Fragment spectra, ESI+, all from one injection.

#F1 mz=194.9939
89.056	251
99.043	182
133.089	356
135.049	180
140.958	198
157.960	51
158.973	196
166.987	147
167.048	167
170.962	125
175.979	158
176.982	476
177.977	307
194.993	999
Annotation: Reads as inorganic or metal-containing ion. A better scan would help confirm this. Estimated probability 0.77. Retention 2.3 min.

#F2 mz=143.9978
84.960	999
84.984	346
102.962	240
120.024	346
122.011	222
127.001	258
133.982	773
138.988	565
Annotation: Ion formula probably C3H8Cl2NO+. A better scan would help confirm this. Much of the strong signal is not assigned to this ion. Retention 2.3 min.

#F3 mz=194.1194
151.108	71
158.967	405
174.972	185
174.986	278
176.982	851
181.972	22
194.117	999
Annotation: Reads as inorganic or metal-containing ion. A better scan would help confirm this. Estimated probability 0.77. Retention 2.4 min.

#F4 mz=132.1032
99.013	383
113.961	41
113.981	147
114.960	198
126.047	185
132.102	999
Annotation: Ion formula probably C6H14NO2+. Retention 2.5 min.

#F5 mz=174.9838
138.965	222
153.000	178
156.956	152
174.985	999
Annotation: Reads as inorganic or metal-containing ion. A better scan would help confirm this. Estimated probability 0.78. Retention 2.5 min.

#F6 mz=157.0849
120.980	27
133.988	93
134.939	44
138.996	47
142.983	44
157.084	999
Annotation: Ion formula probably C6H14NaO3+. A better scan would help confirm this. Retention 2.5 min.

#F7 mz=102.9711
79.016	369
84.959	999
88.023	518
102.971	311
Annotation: Reads as inorganic or metal-containing ion. A better scan would help confirm this. Estimated probability 0.77. Retention 2.5 min.

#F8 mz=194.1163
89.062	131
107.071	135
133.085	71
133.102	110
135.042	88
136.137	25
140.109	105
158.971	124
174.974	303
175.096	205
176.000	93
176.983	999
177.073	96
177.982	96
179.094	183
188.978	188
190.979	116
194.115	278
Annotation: Reads as inorganic or metal-containing ion. A better scan would help confirm this. Estimated probability 0.78. Retention 2.6 min.

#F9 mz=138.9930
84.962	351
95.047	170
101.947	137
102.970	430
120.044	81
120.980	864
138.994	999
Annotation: Likely calcium adduct ion: CaCH7O5+. Estimated probability 0.79. Retention 2.7 min.

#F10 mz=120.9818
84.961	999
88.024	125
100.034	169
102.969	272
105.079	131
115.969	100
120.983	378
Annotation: Reads as inorganic or metal-containing ion. A better scan would help confirm this. Estimated probability 0.78. Retention 2.7 min.

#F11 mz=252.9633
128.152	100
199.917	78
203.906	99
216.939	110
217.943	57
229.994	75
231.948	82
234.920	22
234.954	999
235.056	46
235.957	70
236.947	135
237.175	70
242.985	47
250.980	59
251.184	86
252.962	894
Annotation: Reads as inorganic or metal-containing ion. Estimated probability 0.80. Retention 2.7 min.

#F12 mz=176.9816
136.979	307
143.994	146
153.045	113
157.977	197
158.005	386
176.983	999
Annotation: Reads as inorganic or metal-containing ion. A better scan would help confirm this. Estimated probability 0.70. Retention 2.8 min.

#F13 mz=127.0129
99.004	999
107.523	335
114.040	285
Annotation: Reads as inorganic or metal-containing ion. A better scan would help confirm this. Estimated probability 0.72. Retention 2.8 min.

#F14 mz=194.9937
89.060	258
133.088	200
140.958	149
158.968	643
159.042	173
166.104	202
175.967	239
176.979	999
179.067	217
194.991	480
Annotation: Reads as inorganic or metal-containing ion. Estimated probability 0.80. Retention 2.9 min.

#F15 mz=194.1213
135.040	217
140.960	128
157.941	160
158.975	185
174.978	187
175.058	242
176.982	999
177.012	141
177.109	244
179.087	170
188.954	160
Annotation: Reads as inorganic or metal-containing ion. A better scan would help confirm this. Estimated probability 0.71. Retention 3.0 min.

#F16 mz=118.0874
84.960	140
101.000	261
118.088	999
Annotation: Ion formula probably C5H12NO2+. A better scan would help confirm this. Retention 3.0 min.

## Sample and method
Instrument: maXis
Run type: blank
Method: C18 reverse phase, ESI positive, maXis
Title: Shiseido skin samples
Accession: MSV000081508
